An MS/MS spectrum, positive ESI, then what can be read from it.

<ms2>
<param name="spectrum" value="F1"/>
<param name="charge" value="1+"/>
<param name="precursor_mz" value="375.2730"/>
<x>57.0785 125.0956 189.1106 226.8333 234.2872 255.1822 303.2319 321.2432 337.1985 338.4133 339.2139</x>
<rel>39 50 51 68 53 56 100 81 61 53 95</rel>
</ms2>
Ion formula probably C20H39O6+. Observed at 13.1 min.

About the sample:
Sample origin: Homo sapiens
Method: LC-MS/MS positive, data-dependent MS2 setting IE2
Material: vaginal fluid
Dataset: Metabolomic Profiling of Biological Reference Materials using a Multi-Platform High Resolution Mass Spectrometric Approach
